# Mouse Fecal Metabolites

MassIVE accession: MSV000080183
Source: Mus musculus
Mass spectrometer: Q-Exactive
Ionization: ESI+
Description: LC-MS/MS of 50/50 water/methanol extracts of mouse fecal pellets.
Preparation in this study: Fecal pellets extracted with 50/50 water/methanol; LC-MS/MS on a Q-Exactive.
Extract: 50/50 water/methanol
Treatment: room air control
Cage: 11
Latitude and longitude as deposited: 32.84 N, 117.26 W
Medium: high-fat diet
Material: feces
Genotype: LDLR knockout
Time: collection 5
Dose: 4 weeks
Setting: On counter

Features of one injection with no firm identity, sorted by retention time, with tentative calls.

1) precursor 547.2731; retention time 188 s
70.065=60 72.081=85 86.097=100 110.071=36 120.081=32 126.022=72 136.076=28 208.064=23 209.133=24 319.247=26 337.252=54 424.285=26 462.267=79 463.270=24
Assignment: Low-mass fragments fit 120.081 C8H10N+, 86.097 C5H12N+, 72.081 C4H10N+, 70.065 C4H8N+. Commonly read as 120.081 (phenylalanine immonium), 86.097 (leucine or isoleucine immonium), 70.065 (proline immonium), though other structures fit.

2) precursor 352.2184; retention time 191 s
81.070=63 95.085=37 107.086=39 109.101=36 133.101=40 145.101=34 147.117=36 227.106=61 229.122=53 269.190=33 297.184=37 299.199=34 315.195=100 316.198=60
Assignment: Reads as calcium adduct ion (CaC15H38NO3S+). Estimated probability 0.51.

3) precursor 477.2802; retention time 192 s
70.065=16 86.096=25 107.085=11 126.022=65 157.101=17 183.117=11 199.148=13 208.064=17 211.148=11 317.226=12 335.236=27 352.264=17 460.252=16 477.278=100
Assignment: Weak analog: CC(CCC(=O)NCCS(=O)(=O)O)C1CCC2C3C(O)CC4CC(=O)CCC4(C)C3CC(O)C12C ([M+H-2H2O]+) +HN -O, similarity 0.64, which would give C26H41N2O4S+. Candidate ion formulas, none certain: C26H41N2O4S+, score 0.16. Precursor loses NH3 to 460.252. Low-mass fragments fit 157.101 C12H13+, 107.085 C8H11+, 86.096 C5H12N+, 70.065 C4H8N+. Commonly read as 86.096 (leucine or isoleucine immonium), 70.065 (proline immonium), though other structures fit.

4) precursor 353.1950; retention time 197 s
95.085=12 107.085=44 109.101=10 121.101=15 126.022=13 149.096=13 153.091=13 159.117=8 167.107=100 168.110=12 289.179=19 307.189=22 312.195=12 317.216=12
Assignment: C19H29O6+; most likely C19H28O6 as [M+H]+. No structure assigned. Estimated probability 0.76.
Peaks:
  95.085 C7H11+
  107.085 C8H11+
  109.101 C8H13+
  149.096 C10H13O+
  153.091 C9H13O2+
  159.117 C12H15+
  167.107 C10H15O2+
  289.179 C18H25O3+ (CH2O2 + H2O lost)
  307.189 C18H27O4+ (CH2O2 lost)
  312.195 C17H28O5+•

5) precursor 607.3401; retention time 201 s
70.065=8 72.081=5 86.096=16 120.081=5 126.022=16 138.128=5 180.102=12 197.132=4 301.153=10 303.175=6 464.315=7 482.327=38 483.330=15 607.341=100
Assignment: Candidate ion formulas, none certain: C32H51N2O7S+, score 0.24. Low-mass fragments fit 138.128 C9H16N+, 120.081 C8H10N+, 86.096 C5H12N+, 72.081 C4H10N+, 70.065 C4H8N+. Commonly read as 86.096 (leucine or isoleucine immonium), 70.065 (proline immonium), though other structures fit.

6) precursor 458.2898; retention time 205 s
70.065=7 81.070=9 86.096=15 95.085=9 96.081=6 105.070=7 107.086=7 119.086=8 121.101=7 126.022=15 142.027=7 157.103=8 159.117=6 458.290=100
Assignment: Best ion formula, uncertain: C27H40NO5+. This scan alone may not settle the call. Estimated probability 0.87.
Peaks:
  70.065 C4H8N+
  81.070 C6H9+
  86.096 C5H12N+
  95.085 C7H11+
  96.081 C6H10N+
  105.070 C8H9+
  107.086 C8H11+
  119.086 C9H11+
  142.027 C6H6O4+•
  159.117 C12H15+
  458.290 C27H40NO5+ (precursor)

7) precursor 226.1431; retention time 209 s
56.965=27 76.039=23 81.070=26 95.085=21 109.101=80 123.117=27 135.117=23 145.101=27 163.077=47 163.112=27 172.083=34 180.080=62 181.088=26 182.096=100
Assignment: Best ion formula, uncertain: C12H20NO3+.

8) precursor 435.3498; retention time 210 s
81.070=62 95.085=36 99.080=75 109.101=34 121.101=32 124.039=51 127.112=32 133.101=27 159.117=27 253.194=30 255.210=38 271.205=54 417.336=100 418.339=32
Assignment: Low-mass fragments fit 159.117 C12H15+, 133.101 C10H13+, 109.101 C8H13+, 95.085 C7H11+, 81.070 C6H9+.

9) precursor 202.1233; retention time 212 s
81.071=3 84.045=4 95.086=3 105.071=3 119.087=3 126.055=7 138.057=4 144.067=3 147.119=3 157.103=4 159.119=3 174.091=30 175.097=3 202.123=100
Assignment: C13H16NO+; most likely C13H15NO as [M+H]+. No structure assigned. Estimated probability 0.73.
Peaks:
  81.071 C6H9+
  84.045 C4H6NO+
  95.086 C7H11+
  174.091 C11H12NO+ (C2H4 lost)
  202.123 C13H16NO+ (precursor)

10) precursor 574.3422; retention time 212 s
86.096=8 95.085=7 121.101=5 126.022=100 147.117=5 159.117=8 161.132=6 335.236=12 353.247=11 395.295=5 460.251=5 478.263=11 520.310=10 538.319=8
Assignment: C29H52NO8S+; most likely C29H51NO8S as [M+H]+. No structure assigned. Likely class: Steroids and steroid derivatives. This scan alone may not settle the call. Estimated probability 0.88.
Peaks:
  86.096 C5H12N+
  95.085 C7H11+
  126.022 C2H8NO3S+
  147.117 C11H15+
  159.117 C12H15+
  161.132 C12H17+
  395.295 C27H39O2+
  460.251 C26H38NO4S+
  478.263 C26H40NO5S+ (C3H12O3 lost)
  520.310 C29H46NO5S+ (3 H2O lost)
  538.319 C29H48NO6S+ (2 H2O lost)

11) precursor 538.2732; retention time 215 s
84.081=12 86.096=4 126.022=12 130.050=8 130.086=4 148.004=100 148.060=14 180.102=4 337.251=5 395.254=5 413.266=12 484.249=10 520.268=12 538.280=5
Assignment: Low-mass fragments fit 130.050 C5H8NO3+, 84.081 C5H10N+.

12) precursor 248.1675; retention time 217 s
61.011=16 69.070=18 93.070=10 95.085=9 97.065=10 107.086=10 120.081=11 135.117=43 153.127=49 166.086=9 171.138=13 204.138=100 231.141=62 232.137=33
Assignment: Composition C12H26NO2S+; not identified further. This scan alone may not settle the call. Estimated probability 0.94.
Peaks:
  61.011 C2H5S+
  69.070 C5H9+
  93.070 C7H9+
  95.085 C7H11+
  97.065 C6H9O+
  107.086 C8H11+
  120.081 C8H10N+
  135.117 C10H15+
  153.127 C10H17O+ (C2H9NOS lost)
  171.138 C10H19O2+ (C2H7NS lost)
  231.141 C12H23O2S+ (NH3 lost)
  232.137 C11H22NO2S+ (CH4 lost)

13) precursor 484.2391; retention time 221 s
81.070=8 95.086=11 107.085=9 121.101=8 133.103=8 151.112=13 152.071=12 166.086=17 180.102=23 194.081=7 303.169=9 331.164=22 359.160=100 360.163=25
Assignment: Low-mass fragments fit 107.085 C8H11+, 95.086 C7H11+, 81.070 C6H9+.

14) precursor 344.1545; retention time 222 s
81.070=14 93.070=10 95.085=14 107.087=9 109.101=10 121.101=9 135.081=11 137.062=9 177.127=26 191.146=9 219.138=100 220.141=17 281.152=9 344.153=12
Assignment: Best ion formula, uncertain: C16H26NO5S+. Estimated probability 0.78.
Peaks:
  81.070 C6H9+
  93.070 C7H9+
  95.085 C7H11+
  107.087 C8H11+
  109.101 C8H13+
  135.081 C9H11O+
  177.127 C12H17O+
  191.146 C10H23OS+
  219.138 C14H19O2+
  344.153 C16H26NO5S+ (precursor)

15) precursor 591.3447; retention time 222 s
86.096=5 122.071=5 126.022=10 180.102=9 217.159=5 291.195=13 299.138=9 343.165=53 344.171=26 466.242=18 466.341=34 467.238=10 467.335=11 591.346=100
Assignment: Low-mass fragments fit 86.096 C5H12N+.
